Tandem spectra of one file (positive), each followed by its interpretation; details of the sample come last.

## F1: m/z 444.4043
57.0705 ... 11 "C4H9+", 74.0970 ... 100 "C4H12N+", 280.3424 ... 3, 303.3189 ... 9
Identity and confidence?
Composition C26H54NO4+; not identified further. This scan alone may not settle the call. Retention 402 s.
Candidates for C26H53NO4 [M+H]+, with the chance of each: 0.19 (1-hydroxy-3-octadecoxypropan-2-yl) N-butylcarbamate, CCCCCCCCCCCCCCCCCCOCC(CO)OC(=O)NCCCC; 0.81 none of these

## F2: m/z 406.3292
74.0971 ... 46 "C4H12N+", 162.0919 ... 6, 217.8226 ... 52, 217.8487 ... 17, 360.3234 ... 100 "C22H43NNaO+ (loss of CH2O2)", 406.3286 ... 48 "C23H45NNaO3+ (precursor)"
What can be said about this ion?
Ion formula probably C23H45NNaO3+. Retention 384 s.
Candidates for C23H45NO3 [M+Na]+, with the chance of each: 0.30 Serinolamide A, CCCCCCCCCCCCCC=CCCC(=O)N(C)C(CO)COC; 0.70 none of these

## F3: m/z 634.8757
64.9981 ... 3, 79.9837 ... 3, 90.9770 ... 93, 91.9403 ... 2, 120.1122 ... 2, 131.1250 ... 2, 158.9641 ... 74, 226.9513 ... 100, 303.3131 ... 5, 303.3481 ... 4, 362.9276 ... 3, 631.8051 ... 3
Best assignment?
Likely inorganic or metal-containing ion. Retention 402 s.

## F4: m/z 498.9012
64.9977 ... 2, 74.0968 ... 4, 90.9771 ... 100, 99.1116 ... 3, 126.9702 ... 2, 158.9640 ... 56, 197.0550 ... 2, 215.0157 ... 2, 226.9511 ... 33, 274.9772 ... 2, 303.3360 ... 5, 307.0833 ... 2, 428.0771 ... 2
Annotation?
Reads as salt cluster ion (C7H3O10F6Na6+). Retention 380 s.

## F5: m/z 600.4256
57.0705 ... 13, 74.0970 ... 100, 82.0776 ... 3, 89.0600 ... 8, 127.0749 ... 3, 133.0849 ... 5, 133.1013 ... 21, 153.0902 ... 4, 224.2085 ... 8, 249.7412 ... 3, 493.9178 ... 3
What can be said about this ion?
By mass alone: 133.1013 C10H13+, 89.0600 C4H9O2+, 74.0970 C4H12N+. Retention 384 s.

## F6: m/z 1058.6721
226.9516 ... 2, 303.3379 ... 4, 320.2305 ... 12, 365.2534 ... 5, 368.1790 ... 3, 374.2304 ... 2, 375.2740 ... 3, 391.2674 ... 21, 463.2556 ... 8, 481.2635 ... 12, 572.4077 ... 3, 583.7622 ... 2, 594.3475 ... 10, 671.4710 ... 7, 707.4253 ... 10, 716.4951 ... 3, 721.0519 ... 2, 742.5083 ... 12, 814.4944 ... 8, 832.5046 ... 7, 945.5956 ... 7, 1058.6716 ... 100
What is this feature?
Likely formula C53H93N7O13 ([M+Na]+, ion C53H93N7NaO13+). Class: Peptidomimetics. Retention 378 s.
Candidates for C53H93N7O13 [M+Na]+, with the chance of each: 0.30 Surfactin C, CC(C)CCCCCCCCCC1CC(O)=NC(CCC(=O)O)C(O)=NC(CC(C)C)C(O)=NC(CC(C)C)C(O)=NC(C(C)C)C(O)=NC(CC(=O)O)C(O)=NC(CC(C)C)C(O)=NC(CC(C)C)C(=O)O1; 0.10 CC(C)CCCCCCCCCCC1OC(=O)C(CC(C)C)NC(=O)C(CC(C)C)NC(=O)C(CC(=O)O)NC(=O)C(C(C)C)NC(=O)C(CC(C)C)NC(=O)C(CC(C)C)NC(=O)C(CCC(=O)O)NC1=O; 0.10 CCCCCCCCCCCCC1CC(=O)NC(CCC(=O)O)C(=O)NC(CC(C)C)C(=O)NC(CC(C)C)C(=O)NC(C(C)C)C(=O)NC(CC(=O)O)C(=O)NC(CC(C)C)C(=O)NC(CC(C)C)C(=O)O1; 0.06 CCC(C)CCCCCCCCC1CC(O)=NC(CCC(=O)O)C(O)=NC(CC(C)C)C(O)=NC(CC(C)C)C(O)=NC(C(C)C)C(O)=NC(CC(=O)O)C(O)=NC(CC(C)C)C(O)=NC(CC(C)C)C(=O)O1; 0.06 CCC(C)CCCCCCCCC1CC(=O)NC(CCC(=O)O)C(=O)NC(CC(C)C)C(=O)NC(CC(C)C)C(=O)NC(C(C)C)C(=O)NC(CC(=O)O)C(=O)NC(CC(C)C)C(=O)NC(C(C)CC)C(=O)O1; 0.38 none of these

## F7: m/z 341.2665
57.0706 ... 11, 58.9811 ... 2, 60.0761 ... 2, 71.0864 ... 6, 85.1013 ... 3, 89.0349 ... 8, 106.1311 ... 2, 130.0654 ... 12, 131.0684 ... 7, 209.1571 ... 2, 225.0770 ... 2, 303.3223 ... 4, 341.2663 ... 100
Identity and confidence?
Composition C18H38NaO4+; not identified further. Another ion of the same compound would help confirm this. Retention 392 s.

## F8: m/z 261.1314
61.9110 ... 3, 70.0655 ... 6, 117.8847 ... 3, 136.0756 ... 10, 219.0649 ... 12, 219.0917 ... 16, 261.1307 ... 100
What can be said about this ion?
By mass alone: 136.0756 C8H10NO+, 70.0655 C4H8N+. Retention 400 s.

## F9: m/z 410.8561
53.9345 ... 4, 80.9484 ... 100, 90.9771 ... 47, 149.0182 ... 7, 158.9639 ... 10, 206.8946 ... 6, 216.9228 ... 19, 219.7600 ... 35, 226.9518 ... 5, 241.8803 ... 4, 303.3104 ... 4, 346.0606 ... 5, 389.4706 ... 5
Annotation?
Likely inorganic or metal-containing ion. Retention 386 s.

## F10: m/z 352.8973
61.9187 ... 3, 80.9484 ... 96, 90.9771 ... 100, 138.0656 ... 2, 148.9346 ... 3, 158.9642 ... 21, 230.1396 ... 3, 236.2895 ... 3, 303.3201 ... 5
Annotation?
Likely inorganic or metal-containing ion. Retention 390 s.

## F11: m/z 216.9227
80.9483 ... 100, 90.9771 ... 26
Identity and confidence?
Reads as salt cluster ion (C2H2O4ClNa4+). Retention 389 s.

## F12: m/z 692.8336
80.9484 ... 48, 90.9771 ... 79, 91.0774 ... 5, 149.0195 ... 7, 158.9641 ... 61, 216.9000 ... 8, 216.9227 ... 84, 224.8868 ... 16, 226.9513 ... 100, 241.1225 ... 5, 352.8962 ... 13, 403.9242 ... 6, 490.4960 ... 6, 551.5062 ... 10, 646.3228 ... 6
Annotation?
Likely inorganic or metal-containing ion. Retention 389 s.

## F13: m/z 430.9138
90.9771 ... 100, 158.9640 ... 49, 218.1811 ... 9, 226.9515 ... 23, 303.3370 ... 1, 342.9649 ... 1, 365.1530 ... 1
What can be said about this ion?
Reads as salt cluster ion (C6H6O12Na7+). Retention 386 s.

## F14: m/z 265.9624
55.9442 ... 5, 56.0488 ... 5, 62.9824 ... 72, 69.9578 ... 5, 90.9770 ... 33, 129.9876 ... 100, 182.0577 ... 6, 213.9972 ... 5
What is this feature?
Likely inorganic or metal-containing ion. Retention 398 s.

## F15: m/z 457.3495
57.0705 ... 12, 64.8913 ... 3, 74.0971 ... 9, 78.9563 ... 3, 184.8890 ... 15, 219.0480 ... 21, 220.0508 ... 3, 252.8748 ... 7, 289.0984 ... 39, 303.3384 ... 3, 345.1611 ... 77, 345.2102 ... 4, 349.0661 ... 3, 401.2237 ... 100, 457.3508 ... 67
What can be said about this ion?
Ion formula probably C24H50NaO6+. Another ion of the same compound would help confirm this. Much of the strong signal is not assigned to this ion. Retention 386 s.

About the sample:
Organism: Escherichia coli
Mass spectrometer: Q Exactive HF
Preparation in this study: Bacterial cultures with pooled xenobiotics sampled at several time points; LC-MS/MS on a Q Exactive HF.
Time: time point 3
Method: Q Exactive HF
Data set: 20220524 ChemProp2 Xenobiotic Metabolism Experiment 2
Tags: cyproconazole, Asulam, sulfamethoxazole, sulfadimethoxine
